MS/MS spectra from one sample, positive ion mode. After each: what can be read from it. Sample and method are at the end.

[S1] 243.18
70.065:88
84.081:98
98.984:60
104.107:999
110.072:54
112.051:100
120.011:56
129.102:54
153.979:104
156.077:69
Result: Fragments with one fitting formula: 129.102 C6H13N2O+, 112.051 C4H6N3O+, 110.072 C5H8N3+, 104.107 C5H14NO+, 84.081 C5H10N+, 70.065 C4H8N+. No formula scored well. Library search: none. tR 0.3 min.

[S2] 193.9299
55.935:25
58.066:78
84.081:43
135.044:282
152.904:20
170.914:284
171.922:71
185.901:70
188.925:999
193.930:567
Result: Likely inorganic or metal-containing ion. A better scan would help confirm this. tR 0.3 min.

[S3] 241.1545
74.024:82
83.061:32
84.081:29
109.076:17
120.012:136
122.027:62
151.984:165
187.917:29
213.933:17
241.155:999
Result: Fragments with one fitting formula: 109.076 C6H9N2+, 84.081 C5H10N+, 83.061 C4H7N2+, 74.024 C2H4NO2+. No formula scored well. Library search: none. tR 0.4 min.

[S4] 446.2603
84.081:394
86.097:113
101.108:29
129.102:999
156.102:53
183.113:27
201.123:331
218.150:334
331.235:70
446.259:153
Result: Fragments with one fitting formula: 156.102 C8H14NO2+, 129.102 C6H13N2O+, 86.097 C5H12N+, 84.081 C5H10N+. No formula scored well. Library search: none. tR 0.4 min.

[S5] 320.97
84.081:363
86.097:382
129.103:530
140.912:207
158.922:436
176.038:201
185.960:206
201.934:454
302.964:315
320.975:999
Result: Likely inorganic or metal-containing ion. A better scan would help confirm this. tR 0.3 min.

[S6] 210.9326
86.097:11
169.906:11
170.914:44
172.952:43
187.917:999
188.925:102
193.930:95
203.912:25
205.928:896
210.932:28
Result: Likely inorganic or metal-containing ion. tR 0.4 min.

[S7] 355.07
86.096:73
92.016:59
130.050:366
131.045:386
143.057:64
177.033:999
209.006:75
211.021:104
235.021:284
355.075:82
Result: Fragments with one fitting formula: 130.050 C5H8NO3+, 86.096 C5H12N+. No formula scored well. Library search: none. tR 0.4 min.

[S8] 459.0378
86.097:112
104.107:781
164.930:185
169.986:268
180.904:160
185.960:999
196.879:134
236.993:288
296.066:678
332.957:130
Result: Fragments with one fitting formula: 104.107 C5H14NO+, 86.097 C5H12N+. No formula scored well. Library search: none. tR 0.3 min.

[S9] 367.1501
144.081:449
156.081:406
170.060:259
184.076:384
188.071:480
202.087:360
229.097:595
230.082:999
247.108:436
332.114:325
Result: Fragments with one fitting formula: 156.081 C11H10N+, 144.081 C10H10N+. No formula scored well. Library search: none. tR 0.4 min.

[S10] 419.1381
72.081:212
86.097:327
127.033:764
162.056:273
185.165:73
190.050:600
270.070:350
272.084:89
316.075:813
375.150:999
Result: Fragments with one fitting formula: 86.097 C5H12N+, 72.081 C4H10N+. No formula scored well. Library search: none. tR 0.4 min.

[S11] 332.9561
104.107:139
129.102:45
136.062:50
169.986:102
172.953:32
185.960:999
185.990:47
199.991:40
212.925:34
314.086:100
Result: Likely inorganic or metal-containing ion. tR 0.3 min.

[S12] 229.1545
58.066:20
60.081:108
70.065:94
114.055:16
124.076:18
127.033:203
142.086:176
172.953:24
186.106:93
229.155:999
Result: Fragments with one fitting formula: 142.086 C7H12NO2+, 124.076 C7H10NO+, 114.055 C5H8NO2+, 70.065 C4H8N+, 60.081 C3H10N+, 58.066 C3H8N+. No formula scored well. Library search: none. tR 0.3 min.

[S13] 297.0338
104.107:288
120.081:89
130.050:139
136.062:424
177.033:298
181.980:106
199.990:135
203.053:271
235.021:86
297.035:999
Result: Fragments with one fitting formula: 130.050 C5H8NO3+. No formula scored well. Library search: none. tR 0.3 min.

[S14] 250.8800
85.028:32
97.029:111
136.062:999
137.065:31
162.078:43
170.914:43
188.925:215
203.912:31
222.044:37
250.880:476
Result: Likely inorganic or metal-containing ion. A better scan would help confirm this. tR 0.4 min.

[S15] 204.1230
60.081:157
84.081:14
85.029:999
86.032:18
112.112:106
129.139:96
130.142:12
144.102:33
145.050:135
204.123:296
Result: Fragments with one fitting formula: 112.112 C7H14N+, 85.029 C4H5O2+, 60.081 C3H10N+. No formula scored well. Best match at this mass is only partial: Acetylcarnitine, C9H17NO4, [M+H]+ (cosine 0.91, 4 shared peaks). tR 0.3 min.

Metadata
Species: Mus musculus
Instrument: Q Exactive
Run details: extract: methanol-water (1:1); method: reverse phase C18, positive ESI, Q Exactive; material: esophagus
Dataset: ABX 3D Mouse Plates 1-16
Accession: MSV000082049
